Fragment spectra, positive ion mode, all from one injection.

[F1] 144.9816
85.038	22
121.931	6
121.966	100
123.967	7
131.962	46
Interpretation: Reads as inorganic or metal-containing ion. (p = 0.80). Elutes at 556 s.

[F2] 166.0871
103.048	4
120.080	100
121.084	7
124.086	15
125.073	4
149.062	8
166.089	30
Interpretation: [M+H]+ of C9H11NO2, probably Phenylalanine, NC(Cc1ccccc1)C(=O)O. Likely class: Carboxylic acids and derivatives. This scan alone may not settle the call. (p = 0.82). Elutes at 558 s.
Structure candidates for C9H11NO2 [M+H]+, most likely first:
  Phenylalanine, NC(Cc1ccccc1)C(=O)O (82%)
  something else (18%)

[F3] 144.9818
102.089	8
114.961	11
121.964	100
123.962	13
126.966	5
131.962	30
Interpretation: Reads as inorganic or metal-containing ion. (p = 0.80). Elutes at 558 s.

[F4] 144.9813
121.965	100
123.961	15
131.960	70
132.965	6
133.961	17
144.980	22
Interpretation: Reads as inorganic or metal-containing ion. (p = 0.80). Elutes at 559 s.

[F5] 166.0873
83.060	10
120.080	100
121.084	5
124.088	18
125.078	7
131.050	9	C9H7O+ loss of H2O + NH3
166.090	35
Interpretation: [M+H]+ of C9H11NO2, probably Phenylalanine, NC(Cc1ccccc1)C(=O)O. This scan alone may not settle the call. (p = 0.79). Elutes at 560 s.
Structure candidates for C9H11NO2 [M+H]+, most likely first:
  Phenylalanine, NC(Cc1ccccc1)C(=O)O (79%)
  something else (21%)

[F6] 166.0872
103.044	4
103.067	5
109.070	4
120.081	100
121.083	15
122.082	4
124.087	21
125.082	6
126.101	4
149.058	13	C9H9O2+ loss of NH3
166.090	29
Interpretation: [M+H]+ of C9H11NO2, probably Phenylalanine, NC(Cc1ccccc1)C(=O)O. This scan alone may not settle the call. (p = 0.79). Elutes at 561 s.
Structure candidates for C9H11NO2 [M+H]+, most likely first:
  Phenylalanine, NC(Cc1ccccc1)C(=O)O (79%)
  something else (21%)

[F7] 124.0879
82.107	1
83.060	6	C4H7N2+ loss of C2H3N
102.958	1
106.075	1
112.905	1
124.088	100	precursor
Interpretation: Ion formula probably C6H10N3+. This scan alone may not settle the call. (p = 0.68). Elutes at 577 s.

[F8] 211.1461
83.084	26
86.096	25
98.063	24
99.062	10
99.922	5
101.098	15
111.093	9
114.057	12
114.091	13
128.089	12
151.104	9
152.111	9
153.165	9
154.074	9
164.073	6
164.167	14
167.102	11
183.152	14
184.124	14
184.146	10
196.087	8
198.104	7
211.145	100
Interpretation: Precursor loses CO to 183.152. Low-mass fragments fit 111.093 C6H11N2+, 83.084 C6H11+. Elutes at 581 s.

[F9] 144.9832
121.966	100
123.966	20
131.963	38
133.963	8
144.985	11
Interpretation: Ion formula probably C5H2N2NaS+. This scan alone may not settle the call. Much of the strong signal is not assigned to this ion. Elutes at 589 s.

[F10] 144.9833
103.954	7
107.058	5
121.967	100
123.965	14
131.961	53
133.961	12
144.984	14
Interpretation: Reads as inorganic or metal-containing ion. (p = 0.80). Elutes at 590 s.

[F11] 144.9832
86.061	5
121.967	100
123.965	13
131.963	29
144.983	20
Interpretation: Ion formula probably C5H2N2NaS+. This scan alone may not settle the call. Much of the strong signal is not assigned to this ion. Elutes at 591 s.

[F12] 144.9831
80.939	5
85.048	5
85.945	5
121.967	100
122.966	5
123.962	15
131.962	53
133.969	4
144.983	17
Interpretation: Reads as inorganic or metal-containing ion. (p = 0.80). Elutes at 593 s.

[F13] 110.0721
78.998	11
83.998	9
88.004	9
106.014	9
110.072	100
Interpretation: The ion is C5H8N3+. This scan alone may not settle the call. Elutes at 593 s.

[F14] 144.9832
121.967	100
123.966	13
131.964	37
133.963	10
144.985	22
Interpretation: Reads as inorganic or metal-containing ion. (p = 0.80). Elutes at 594 s.

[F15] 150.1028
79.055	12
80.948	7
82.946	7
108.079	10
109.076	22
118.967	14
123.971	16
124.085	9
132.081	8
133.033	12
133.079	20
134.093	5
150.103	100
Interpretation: Ion formula probably C8H12N3+. Elutes at 595 s.

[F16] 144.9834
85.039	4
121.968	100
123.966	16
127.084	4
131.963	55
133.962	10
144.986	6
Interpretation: Ion formula probably C5H2N2NaS+. This scan alone may not settle the call. Much of the strong signal is not assigned to this ion. Elutes at 595 s.

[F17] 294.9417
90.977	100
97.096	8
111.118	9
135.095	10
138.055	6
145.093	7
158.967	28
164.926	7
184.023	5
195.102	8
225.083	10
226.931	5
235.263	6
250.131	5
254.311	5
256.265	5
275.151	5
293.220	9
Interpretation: No annotation. Elutes at 598 s.

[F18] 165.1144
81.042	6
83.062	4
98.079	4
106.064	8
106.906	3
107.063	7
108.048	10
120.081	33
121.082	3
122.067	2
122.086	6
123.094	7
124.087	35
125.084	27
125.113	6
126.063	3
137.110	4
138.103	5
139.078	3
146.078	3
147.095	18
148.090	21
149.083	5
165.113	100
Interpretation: Ion formula probably C8H13N4+. This scan alone may not settle the call. Elutes at 600 s.

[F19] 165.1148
83.060	27	C4H7N2+ loss of C4H6N2
84.084	5
106.905	4
107.061	11	C6H7N2+ loss of C2H6N2
110.060	5	C4H6N4+•
119.051	5
120.082	7
122.072	7	C6H8N3+ loss of C2H5N
123.093	5
124.088	27	C6H10N3+ loss of C2H3N
125.074	10
131.061	5
132.053	4
135.101	5
147.096	6
148.044	3
148.086	17	C8H10N3+ loss of NH3
148.162	6
148.870	4
149.074	5
149.094	6	C8H11N3+•
165.114	100	precursor
Interpretation: Ion formula probably C8H13N4+. This scan alone may not settle the call. (p = 0.76). Elutes at 601 s.

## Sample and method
Organism listed for the study: Homo sapiens
Mass spectrometer: maXis
Sample metadata: strain: Streptococcus sp. AC15; material: culture supernatant; setting: aerobic; method: C18 reverse phase, positive ESI, maXis Impact HD; extract: SPE, 100% methanol elution; medium: tryptic soy broth
Title: HMP cultures full set
